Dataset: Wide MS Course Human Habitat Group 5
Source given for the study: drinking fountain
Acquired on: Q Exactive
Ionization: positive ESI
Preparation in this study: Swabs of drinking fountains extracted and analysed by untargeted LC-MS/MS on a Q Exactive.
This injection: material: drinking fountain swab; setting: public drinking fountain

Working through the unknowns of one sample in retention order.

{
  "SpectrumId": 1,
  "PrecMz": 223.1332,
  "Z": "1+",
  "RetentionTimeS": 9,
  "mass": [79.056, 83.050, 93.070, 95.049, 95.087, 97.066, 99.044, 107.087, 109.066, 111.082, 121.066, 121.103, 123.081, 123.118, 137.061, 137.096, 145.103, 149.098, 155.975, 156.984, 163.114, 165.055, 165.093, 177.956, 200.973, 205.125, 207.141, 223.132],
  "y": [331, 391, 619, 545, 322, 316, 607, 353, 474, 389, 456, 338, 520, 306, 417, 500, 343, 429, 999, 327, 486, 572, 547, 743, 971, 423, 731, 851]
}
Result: Best ion formula, uncertain: C13H19O3+. This spectrum alone may not be enough to confirm it.

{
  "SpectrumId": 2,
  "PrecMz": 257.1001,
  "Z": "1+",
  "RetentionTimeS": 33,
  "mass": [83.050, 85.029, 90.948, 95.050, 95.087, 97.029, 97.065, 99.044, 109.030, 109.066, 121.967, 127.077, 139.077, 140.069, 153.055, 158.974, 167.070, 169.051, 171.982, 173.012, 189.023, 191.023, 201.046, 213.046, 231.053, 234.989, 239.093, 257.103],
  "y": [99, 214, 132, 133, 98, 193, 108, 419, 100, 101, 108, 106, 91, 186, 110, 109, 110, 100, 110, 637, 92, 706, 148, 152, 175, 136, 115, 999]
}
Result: By mass alone: 153.055 C8H9O3+, 99.044 C5H7O2+, 97.065 C6H9O+, 95.050 C6H7O+, 85.029 C4H5O2+.

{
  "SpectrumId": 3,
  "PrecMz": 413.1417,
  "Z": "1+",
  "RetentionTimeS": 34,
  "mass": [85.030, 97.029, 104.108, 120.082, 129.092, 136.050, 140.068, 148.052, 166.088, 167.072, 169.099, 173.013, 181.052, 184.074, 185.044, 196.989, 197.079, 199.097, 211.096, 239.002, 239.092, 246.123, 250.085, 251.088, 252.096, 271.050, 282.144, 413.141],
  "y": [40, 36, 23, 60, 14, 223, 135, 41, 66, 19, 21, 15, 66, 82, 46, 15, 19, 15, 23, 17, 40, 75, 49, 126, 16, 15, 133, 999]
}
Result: Neutral losses: C6H10O5 to 251.088.

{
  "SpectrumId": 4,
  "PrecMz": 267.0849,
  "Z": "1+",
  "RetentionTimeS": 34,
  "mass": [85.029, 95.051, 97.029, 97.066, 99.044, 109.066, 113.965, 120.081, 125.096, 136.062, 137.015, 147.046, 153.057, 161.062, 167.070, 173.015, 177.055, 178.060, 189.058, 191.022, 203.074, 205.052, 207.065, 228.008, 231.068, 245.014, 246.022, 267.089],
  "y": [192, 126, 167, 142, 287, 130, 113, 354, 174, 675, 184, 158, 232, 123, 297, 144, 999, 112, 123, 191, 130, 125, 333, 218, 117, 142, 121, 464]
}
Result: Neutral losses: C2H4O2 to 207.065. By mass alone: 120.081 C8H10N+, 99.044 C5H7O2+, 97.029 C5H5O2+, 85.029 C4H5O2+. Commonly read as 120.081 (phenylalanine immonium), though other structures fit.

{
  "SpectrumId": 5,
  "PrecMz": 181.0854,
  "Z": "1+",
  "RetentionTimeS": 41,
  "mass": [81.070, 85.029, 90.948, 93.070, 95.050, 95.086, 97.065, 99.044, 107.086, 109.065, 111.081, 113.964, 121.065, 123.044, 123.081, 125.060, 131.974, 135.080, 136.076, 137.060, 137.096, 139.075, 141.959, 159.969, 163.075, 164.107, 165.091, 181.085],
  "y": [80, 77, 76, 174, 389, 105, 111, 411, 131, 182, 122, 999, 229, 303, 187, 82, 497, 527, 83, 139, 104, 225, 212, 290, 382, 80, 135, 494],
  "assignment": ["C6H9+ (loss of C4H4O3)", "C4H5O2+ (loss of C6H8O)", "", "C7H9+ (loss of C3H4O3)", "C6H7O+ (loss of C4H6O2)", "C7H11+ (loss of C3H2O3)", "C6H9O+ (loss of C4H4O2)", "C5H7O2+ (loss of C5H6O)", "C8H11+ (loss of C2H2O3)", "C7H9O+ (loss of C3H4O2)", "C7H11O+ (loss of C3H2O2)", "", "C8H9O+ (loss of C2H4O2)", "C7H7O2+ (loss of C3H6O)", "", "C7H9O2+ (loss of C3H4O)", "", "", "", "C8H9O2+ (loss of C2H4O)", "C9H13O+ (loss of CO2)", "C8H11O2+ (loss of C2H2O)", "", "", "C10H11O2+ (loss of H2O)", "", "", "C10H13O3+ precursor"]
}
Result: Best ion formula, uncertain: C10H13O3+.

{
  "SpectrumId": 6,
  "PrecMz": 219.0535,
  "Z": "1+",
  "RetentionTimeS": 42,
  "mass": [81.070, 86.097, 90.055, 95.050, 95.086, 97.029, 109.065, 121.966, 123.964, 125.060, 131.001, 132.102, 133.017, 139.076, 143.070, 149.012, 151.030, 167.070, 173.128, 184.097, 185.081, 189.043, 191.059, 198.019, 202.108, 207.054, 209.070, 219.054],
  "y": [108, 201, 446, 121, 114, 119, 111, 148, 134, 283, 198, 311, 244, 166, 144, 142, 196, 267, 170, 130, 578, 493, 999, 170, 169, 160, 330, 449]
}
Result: Neutral losses: CO to 191.059, CH2O to 189.043. By mass alone: 109.065 C7H9O+, 97.029 C5H5O2+, 95.050 C6H7O+, 90.055 C3H8NO2+, 86.097 C5H12N+, 81.070 C6H9+. Commonly read as 86.097 (leucine or isoleucine immonium), though other structures fit.

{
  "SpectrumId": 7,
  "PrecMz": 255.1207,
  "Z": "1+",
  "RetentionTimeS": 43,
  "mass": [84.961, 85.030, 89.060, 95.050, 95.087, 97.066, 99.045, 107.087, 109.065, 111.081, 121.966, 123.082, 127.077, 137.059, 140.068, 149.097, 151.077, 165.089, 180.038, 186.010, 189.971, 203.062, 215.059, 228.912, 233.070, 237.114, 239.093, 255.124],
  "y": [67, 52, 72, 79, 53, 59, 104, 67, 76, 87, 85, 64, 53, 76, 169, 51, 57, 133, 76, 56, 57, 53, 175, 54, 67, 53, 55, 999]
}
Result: By mass alone: 111.081 C7H11O+, 99.045 C5H7O2+, 89.060 C4H9O2+. Commonly read as 89.060 (polyethylene glycol unit), though other structures fit.

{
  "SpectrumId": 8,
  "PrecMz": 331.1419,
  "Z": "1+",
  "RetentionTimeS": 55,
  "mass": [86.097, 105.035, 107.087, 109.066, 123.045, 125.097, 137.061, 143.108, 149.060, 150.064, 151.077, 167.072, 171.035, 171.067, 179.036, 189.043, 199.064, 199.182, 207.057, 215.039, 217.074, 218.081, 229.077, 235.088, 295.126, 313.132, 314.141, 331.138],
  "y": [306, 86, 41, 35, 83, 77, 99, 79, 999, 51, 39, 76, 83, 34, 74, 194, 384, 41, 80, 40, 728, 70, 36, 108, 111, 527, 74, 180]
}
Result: Neutral losses: H2O to 313.132. By mass alone: 86.097 C5H12N+. Commonly read as 86.097 (leucine or isoleucine immonium), though other structures fit.
